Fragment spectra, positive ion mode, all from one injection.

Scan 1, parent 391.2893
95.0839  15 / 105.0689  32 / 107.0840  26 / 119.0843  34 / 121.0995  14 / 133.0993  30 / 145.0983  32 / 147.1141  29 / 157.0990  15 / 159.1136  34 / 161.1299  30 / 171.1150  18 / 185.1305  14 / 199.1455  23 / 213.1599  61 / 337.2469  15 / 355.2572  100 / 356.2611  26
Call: Tentative composition C24H39O4+. Class: Steroids and steroid derivatives. This scan alone may not settle the call. RT = 314 s.
Ranked candidates: CC(CCC(=O)O)C1CCC2C3CC(=O)C4CC(O)CCC4(C)C3CCC12C as [M+H]+ 0.13; 3beta,7beta-Dihydroxychol-5-en-24-oic Acid, CC(CCC(=O)O)C1CCC2C3C(O)C=C4CC(O)CCC4(C)C3CCC12C as [M+H]+ 0.05; Muricholic acid, CC(CCC(=O)O)C1CCC2C3C(O)C(O)C4CC(O)CCC4(C)C3CCC12C as [M+H-H2O]+ 0.03; 12alpha-hydroxy-3-oxo-5beta-cholan-24-oate, CC(CCC(=O)O)C1CCC2C3CCC4CC(=O)CCC4(C)C3CC(O)C12C as [M+H]+ 0.03; none of these 0.76

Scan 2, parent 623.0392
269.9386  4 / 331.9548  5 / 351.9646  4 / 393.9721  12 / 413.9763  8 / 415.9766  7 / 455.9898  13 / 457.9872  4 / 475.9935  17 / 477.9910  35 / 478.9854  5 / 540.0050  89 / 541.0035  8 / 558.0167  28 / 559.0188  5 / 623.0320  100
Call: Reads as inorganic or metal-containing ion. This scan alone may not settle the call. RT = 481 s

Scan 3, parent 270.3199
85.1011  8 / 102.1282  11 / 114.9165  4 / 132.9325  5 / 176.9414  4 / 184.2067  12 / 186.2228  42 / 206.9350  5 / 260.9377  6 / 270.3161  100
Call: Peaks explained: 186.2228 C12H28N+, 184.2067 C12H26N+, 102.1282 C6H16N+. Tentative composition C18H40N+. RT = 364 s

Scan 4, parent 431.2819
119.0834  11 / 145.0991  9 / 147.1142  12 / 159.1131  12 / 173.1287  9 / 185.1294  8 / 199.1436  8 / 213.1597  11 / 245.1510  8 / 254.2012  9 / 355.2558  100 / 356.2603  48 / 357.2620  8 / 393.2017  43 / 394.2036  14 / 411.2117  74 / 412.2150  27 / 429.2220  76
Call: Composition C24H40NaO5+; not identified further. This scan alone may not settle the call. RT = 315 s

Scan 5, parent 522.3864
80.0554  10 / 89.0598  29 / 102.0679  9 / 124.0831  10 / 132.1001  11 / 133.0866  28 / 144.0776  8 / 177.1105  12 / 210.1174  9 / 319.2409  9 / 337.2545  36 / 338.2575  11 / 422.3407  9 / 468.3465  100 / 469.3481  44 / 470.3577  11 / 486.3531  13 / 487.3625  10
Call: Neutral losses: 3 H2O to 468.3465. Likely Leucocholic acid, CC(C)CC(NC(=O)CCC(C)C1CCC2C3C(O)CC4CC(O)CCC4(C)C3CC(O)C12C)C(=O)O or a close isomer (C30H51NO6, [M+H]+). This scan alone may not settle the call. RT = 331 s.
Ranked candidates for C30H51NO6 [M+H]+: Leucocholic acid, CC(C)CC(NC(=O)CCC(C)C1CCC2C3C(O)CC4CC(O)CCC4(C)C3CC(O)C12C)C(=O)O 0.06; Ile-CA, CCC(C)C(NC(=O)CCC(C)C1CCC2C3C(O)CC4CC(O)CCC4(C)C3CC(O)C12C)C(=O)O 0.04; CC(CCC(=O)NCCCCCC(=O)O)C1CCC2C3C(O)CC4CC(O)CCC4(C)C3CC(O)C12C 0.04; none of these 0.86

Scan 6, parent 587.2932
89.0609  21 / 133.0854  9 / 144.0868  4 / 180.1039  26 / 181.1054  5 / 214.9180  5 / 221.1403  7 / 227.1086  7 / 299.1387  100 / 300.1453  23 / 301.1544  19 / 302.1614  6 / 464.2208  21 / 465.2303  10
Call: Likely formula C33H38N4O6 ([M+H]+, ion C33H39N4O6+). Class: Tetrapyrroles and derivatives. This scan alone may not settle the call. RT = 414 s.
Ranked candidates for C33H38N4O6 [M+H]+: C=CC1=C(C)C(=Cc2[nH]c(Cc3[nH]c(CC4NC(=O)C(C)=C4C=C)c(C)c3CCC(=O)O)c(CCC(=O)O)c2C)NC1=O 0.30; none of these 0.70

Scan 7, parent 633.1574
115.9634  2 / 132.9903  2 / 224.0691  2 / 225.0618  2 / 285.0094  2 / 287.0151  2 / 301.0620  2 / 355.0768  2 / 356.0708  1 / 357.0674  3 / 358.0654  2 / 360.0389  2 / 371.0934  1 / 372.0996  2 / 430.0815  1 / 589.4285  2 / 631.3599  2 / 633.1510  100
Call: Reads as siloxane background ion. This scan alone may not settle the call. RT = 540 s

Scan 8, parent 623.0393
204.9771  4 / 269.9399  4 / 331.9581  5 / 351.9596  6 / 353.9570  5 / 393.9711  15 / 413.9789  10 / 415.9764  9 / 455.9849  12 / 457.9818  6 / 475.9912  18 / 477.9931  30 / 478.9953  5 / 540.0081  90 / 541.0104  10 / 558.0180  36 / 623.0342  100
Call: Reads as inorganic or metal-containing ion. This scan alone may not settle the call. RT = 576 s

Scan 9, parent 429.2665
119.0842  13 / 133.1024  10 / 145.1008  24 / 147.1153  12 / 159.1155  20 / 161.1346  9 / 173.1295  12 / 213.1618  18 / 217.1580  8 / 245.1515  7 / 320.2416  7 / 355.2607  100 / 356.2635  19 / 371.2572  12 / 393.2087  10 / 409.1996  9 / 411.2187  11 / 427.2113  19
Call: Neutral losses: C2H2O3 to 355.2607. Tentative composition C24H38NaO5+. This scan alone may not settle the call. RT = 312 s

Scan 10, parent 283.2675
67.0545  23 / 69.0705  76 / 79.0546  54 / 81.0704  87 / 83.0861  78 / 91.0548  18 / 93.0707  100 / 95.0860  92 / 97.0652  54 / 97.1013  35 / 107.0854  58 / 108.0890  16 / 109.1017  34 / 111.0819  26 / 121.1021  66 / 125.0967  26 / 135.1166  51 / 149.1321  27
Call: A weak lead: FA 18:1, C18H34O2, [M+H]+. This scan alone may not settle the call. RT = 429 s

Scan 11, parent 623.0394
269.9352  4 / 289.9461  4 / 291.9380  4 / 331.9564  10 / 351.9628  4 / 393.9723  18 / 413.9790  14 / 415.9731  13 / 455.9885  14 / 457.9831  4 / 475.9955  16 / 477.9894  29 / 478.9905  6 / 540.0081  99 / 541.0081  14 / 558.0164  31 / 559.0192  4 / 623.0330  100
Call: Reads as inorganic or metal-containing ion. This scan alone may not settle the call. RT = 546 s

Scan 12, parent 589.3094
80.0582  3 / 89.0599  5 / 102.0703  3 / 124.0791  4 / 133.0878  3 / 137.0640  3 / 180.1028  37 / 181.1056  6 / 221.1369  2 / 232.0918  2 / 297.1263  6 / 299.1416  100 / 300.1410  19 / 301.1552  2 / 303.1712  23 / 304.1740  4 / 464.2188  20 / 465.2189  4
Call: Fragment formulas: 299.1416 C22H19O+, 180.1028 C10H14NO2+. [M+H]+ of C33H40N4O6; a weak lead is C=CC1=C(C)C(Cc2[nH]c(Cc3[nH]c(C=C4NC(=O)C(C)=C4CC)c(C)c3CCC(=O)O)c(CCC(=O)O)c2C)NC1=O or something close to it. Class: Tetrapyrroles and derivatives. RT = 417 s

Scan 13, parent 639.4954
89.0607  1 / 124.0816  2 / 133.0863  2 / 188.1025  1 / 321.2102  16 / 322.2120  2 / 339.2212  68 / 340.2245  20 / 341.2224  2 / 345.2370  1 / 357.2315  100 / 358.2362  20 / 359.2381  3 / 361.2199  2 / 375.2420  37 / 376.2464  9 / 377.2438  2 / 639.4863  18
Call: Tentative composition C36H67N2O7+. The call may need more than this one scan. RT = 431 s

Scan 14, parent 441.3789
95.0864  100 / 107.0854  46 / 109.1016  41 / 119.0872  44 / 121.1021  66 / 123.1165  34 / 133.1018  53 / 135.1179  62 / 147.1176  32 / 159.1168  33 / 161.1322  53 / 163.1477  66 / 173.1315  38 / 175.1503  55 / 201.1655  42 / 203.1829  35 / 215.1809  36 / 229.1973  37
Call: Composition C30H49O2+; not identified further. Class: Prenol lipids. This scan alone may not settle the call. RT = 438 s

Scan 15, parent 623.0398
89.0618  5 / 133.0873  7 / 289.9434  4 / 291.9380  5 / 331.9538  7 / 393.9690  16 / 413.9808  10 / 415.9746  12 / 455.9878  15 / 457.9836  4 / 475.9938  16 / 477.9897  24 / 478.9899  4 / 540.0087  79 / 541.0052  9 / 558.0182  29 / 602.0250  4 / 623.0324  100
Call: Reads as inorganic or metal-containing ion. This scan alone may not settle the call. RT = 387 s

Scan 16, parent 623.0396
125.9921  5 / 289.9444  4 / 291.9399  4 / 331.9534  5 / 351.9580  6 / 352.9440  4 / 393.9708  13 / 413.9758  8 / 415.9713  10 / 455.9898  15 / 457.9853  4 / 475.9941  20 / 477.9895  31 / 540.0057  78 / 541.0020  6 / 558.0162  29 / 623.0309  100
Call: Reads as inorganic or metal-containing ion. This scan alone may not settle the call. RT = 450 s

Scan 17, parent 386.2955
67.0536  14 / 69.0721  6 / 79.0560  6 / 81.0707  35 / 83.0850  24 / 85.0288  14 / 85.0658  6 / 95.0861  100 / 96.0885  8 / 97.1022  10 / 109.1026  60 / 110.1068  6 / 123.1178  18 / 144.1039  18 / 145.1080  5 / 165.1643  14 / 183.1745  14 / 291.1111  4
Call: Peaks explained: 95.0861 C7H11+, 83.0850 C6H11+, 81.0707 C6H9+. Tentative composition C21H40NO5+. RT = 320 s

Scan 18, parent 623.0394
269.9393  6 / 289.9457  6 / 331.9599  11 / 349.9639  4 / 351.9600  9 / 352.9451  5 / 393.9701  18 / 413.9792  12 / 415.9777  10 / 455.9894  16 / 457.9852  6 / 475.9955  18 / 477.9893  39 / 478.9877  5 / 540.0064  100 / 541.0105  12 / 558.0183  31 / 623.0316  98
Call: Reads as inorganic or metal-containing ion. This scan alone may not settle the call. RT = 514 s

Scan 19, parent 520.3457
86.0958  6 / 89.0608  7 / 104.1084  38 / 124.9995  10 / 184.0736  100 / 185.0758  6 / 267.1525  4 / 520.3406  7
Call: A weak lead: LPC 18:2, C26H50NO7P, [M+H]+. This scan alone may not settle the call. RT = 379 s

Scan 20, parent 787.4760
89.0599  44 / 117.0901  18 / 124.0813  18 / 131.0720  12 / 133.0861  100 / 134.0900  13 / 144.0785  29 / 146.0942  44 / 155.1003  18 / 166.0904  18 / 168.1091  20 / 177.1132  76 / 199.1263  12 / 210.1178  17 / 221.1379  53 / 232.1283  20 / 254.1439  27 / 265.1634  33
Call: Tentative composition C39H63N8O9+. The call may need more than this one scan. RT = 311 s

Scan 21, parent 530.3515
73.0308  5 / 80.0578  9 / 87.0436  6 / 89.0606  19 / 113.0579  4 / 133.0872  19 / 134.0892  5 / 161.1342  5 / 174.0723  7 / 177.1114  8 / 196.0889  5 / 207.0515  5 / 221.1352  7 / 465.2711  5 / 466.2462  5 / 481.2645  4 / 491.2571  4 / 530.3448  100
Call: Likely formula C29H49NO6 ([M+Na]+, ion C29H49NNaO6+). Another ion of the same compound would help confirm this. RT = 335 s

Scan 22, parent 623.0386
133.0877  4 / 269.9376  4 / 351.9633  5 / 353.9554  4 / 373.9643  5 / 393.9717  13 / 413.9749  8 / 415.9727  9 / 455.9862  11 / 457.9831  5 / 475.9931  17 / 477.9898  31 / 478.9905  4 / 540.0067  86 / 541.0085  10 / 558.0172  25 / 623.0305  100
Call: Reads as inorganic or metal-containing ion. This scan alone may not settle the call. RT = 418 s

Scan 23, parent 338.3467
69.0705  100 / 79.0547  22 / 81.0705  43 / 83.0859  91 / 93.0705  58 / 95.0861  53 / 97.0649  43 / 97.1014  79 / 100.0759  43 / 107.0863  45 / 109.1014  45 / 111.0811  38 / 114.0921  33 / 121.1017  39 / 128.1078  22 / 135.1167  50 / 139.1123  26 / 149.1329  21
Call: Likely formula C22H43NO ([M+H]+, ion C22H44NO+). This scan alone may not settle the call. RT = 552 s

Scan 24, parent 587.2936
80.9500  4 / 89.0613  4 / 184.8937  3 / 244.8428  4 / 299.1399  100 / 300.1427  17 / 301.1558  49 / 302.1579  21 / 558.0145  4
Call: Likely formula C33H38N4O6 ([M+H]+, ion C33H39N4O6+). Class: Tetrapyrroles and derivatives. RT = 543 s.
Ranked candidates for C33H38N4O6 [M+H]+: C=CC1=C(C)C(=O)NC1=Cc1[nH]c(Cc2[nH]c(CC3=NC(=O)C(CC)=C3C)c(C)c2CCC(=O)O)c(CCC(=O)O)c1C 0.42; none of these 0.58

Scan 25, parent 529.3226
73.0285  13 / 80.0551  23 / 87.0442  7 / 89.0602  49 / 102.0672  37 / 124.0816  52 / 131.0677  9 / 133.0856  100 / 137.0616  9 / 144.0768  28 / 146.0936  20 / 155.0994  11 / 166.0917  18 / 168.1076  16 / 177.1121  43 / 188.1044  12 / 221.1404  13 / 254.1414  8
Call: Assigned ions: 131.0677 C6H11O3+, 89.0602 C4H9O2+, 87.0442 C4H7O2+, 73.0285 C3H5O2+. Composition C24H49O12+; not identified further. RT = 311 s.
Ranked candidates: dodecaethylene glycol, OCCOCCOCCOCCOCCOCCOCCOCCOCCOCCOCCOCCO as [M+H-H2O]+ 0.20; 18-Crown-6, C1COCCOCCOCCOCCOCCO1 as [2M+H]+ 0.19; C=COCCOCCOCCOCCOCCOCCOCCOCCOCCOCCOCCO as [M+H]+ 0.04; none of these 0.57

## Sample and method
Sample origin: Homo sapiens
Acquired on: maXis
Preparation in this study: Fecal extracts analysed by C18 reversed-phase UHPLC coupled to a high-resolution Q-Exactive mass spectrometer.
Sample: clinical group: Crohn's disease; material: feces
Dataset: IBD Severity Part 2 Human Samples
